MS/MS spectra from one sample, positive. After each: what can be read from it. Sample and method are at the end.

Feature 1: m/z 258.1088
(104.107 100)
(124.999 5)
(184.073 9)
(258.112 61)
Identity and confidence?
Formula candidates: C8H21NO6P+ (93% of fragment height); C10H21KNO4+ (93% of fragment height). If C8H21NO6P+: assigned ions: 184.073 C5H15NO4P+, 124.999 C2H6O4P+, 104.107 C5H14NO+. Eluted at 2.4 min.

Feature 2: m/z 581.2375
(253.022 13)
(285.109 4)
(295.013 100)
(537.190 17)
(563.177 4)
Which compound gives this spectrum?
Best ion formula, uncertain: C33H33N4O6+. Class: Tetrapyrroles and derivatives. This scan alone may not settle the call. Estimated probability 0.73. Eluted at 2.5 min.
Peak formulas, by exact mass: 537.190: C31H27N3O6+•

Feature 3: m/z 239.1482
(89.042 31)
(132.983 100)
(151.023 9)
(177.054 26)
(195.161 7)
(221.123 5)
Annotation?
The ion is C10H23O6+. This scan alone may not settle the call. Some main peaks are unassigned, so the spectrum may be mixed. Eluted at 2.5 min.

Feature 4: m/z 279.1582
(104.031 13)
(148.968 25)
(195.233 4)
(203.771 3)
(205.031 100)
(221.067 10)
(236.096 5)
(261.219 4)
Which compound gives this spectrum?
The ion is C16H23O4+. This scan alone may not settle the call. Some main peaks are unassigned, so the spectrum may be mixed. Eluted at 2.5 min.

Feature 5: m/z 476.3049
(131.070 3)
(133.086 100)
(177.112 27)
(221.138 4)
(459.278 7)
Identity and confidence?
Likely decaethylene glycol, OCCOCCOCCOCCOCCOCCOCCOCCOCCOCCO (C20H42O11, [M+NH4]+). Class: Organooxygen compounds. Estimated probability 0.87. Eluted at 2.5 min.
Peak formulas, by exact mass: 459.278: C20H43O11+ (NH3 lost); 177.112: C8H17O4+ (piece *CCOCCOCCOCCO); 133.086: C6H13O3+ (piece *CCOCCOCCO)
Candidates for C20H42O11 [M+NH4]+, with the chance of each: decaethylene glycol, OCCOCCOCCOCCOCCOCCOCCOCCOCCOCCO, p=0.87; not listed, p=0.13

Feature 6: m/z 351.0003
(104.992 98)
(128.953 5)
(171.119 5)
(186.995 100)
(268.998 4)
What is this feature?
Likely salt cluster ion: C8H12O8Na5+. Estimated probability 0.97. Eluted at 2.7 min.

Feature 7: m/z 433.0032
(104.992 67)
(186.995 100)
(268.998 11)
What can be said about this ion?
Likely salt cluster ion: C10H15O10Na6+. Estimated probability 0.87. Eluted at 2.7 min.

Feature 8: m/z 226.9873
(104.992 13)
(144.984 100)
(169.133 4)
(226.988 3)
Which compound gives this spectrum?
Likely salt cluster ion: C4H7O5Na4+. Estimated probability 0.97. Eluted at 2.7 min.

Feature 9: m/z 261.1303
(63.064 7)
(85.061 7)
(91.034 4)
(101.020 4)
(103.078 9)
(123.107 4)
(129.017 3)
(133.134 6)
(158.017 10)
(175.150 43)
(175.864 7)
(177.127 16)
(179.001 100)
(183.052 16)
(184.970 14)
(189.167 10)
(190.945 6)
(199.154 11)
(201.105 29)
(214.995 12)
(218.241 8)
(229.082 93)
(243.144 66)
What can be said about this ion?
Best ion formula, uncertain: C10H22NaO6+. This ion alone may not settle the call. Some main peaks are unassigned, so the spectrum may be mixed. Eluted at 2.8 min.

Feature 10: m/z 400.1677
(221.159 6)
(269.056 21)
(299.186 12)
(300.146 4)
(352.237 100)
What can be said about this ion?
The ion is C21H26N3O3S+. This scan alone may not settle the call. Some main peaks are unassigned, so the spectrum may be mixed. Eluted at 3.0 min.

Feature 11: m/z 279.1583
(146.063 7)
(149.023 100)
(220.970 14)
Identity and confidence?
Likely formula C16H22O4 ([M+H]+, ion C16H23O4+). Class: Benzene and substituted derivatives. Estimated probability 0.70. Eluted at 3.0 min.
Peak formulas, by exact mass: 149.023: C8H5O3+
Candidates for C16H22O4 [M+H]+, with the chance of each: Diisobutyl phthalate, CC(C)COC(=O)c1ccccc1C(=O)OCC(C)C, p=0.20; Octyl hydrogen phthalate, CCCCCCCCOC(=O)c1ccccc1C(=O)O, p=0.06; Dibutyl phthalate, CCCCOC(=O)c1ccccc1C(=O)OCCCC, p=0.06; not listed, p=0.68

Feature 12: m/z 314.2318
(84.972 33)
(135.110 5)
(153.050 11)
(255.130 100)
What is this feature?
Best ion formula, uncertain: C17H32NO4+. This scan alone may not settle the call. Some main peaks are unassigned, so the spectrum may be mixed. Eluted at 3.1 min.

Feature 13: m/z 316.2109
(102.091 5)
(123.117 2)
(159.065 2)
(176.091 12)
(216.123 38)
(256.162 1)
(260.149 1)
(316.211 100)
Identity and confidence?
Tentatively COC(=O)CCC(=O)OCCN1C(C)(C)CC(O)CC1(C)C (C16H29NO5, [M+H]+). Estimated probability 0.64. Eluted at 3.1 min.
Peak formulas, by exact mass: 316.211: precursor; 216.123: C10H18NO4+; 176.091: C7H14NO4+; 159.065: C7H11O4+; 123.117: C9H15+; 102.091: C5H12NO+
Candidates for C16H29NO5 [M+H]+, with the chance of each: COC(=O)CCC(=O)OCCN1C(C)(C)CC(O)CC1(C)C, p=0.64; C=C(CC(=O)OC)OOCCN1C(C)(C)CC(O)CC1(C)C, p=0.06; COC(=O)CCC(=O)OCCN1C(C)(C)CCC(O)C1(C)C, p=0.03; not listed, p=0.27

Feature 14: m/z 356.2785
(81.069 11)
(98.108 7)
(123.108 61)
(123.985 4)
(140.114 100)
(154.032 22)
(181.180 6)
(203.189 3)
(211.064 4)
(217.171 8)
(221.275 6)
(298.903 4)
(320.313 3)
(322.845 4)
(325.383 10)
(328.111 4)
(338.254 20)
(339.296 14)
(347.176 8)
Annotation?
Best ion formula, uncertain: C20H38NO4+. This scan alone may not settle the call. Some main peaks are unassigned, so the spectrum may be mixed. Eluted at 3.2 min.

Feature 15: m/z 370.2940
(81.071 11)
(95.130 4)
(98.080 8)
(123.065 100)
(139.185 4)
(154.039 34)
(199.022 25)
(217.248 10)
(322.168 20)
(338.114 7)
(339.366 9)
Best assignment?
Best ion formula, uncertain: C21H40NO4+. This scan alone may not settle the call. Estimated probability 0.66. Eluted at 3.4 min.
Peak formulas, by exact mass: 123.065: C4H11O4+

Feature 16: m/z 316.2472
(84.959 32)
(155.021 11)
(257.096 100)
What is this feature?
Best ion formula, uncertain: C17H34NO4+. This scan alone may not settle the call. Some main peaks are unassigned, so the spectrum may be mixed. Eluted at 3.4 min.

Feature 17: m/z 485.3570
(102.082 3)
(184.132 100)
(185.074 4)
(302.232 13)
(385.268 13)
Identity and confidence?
Likely formula C26H48N2O6 ([M+H]+, ion C26H49N2O6+). This scan alone may not settle the call. Estimated probability 0.77. Eluted at 3.5 min.
Peak formulas, by exact mass: 385.268: C20H37N2O5+; 302.232: C16H32NO4+; 184.132: C10H18NO2+
Candidates for C26H48N2O6 [M+H]+, with the chance of each: CC1(C)CC(OC(=O)CCC(=O)OC2CC(C)(C)N(CCO)C(C)(C)C2)CC(C)(C)N1CCO, p=0.35; CCON1C(C)(C)CC(OC(=O)CCC(=O)OC2CC(C)(C)N(OCC)C(C)(C)C2)CC1(C)C, p=0.04; not listed, p=0.61

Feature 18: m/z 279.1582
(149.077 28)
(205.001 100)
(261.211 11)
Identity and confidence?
The ion is C16H23O4+. This scan alone may not settle the call. Some main peaks are unassigned, so the spectrum may be mixed. Eluted at 3.5 min.

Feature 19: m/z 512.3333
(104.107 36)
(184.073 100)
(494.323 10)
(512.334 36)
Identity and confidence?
Tentatively the lipid LPC 16:0;O (C24H50NO8P, [M+H]+). Estimated probability 0.99. Eluted at 3.6 min.
Peak formulas, by exact mass: 512.334: precursor; 494.323: C24H49NO7P+ (H2O lost); 184.073: C5H15NO4P+; 104.107: C5H14NO+

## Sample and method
MS platform: LTQ Velos ETD
Method: LC-MS/MS lipidomics positive mode
Run type: pooled QC
Title: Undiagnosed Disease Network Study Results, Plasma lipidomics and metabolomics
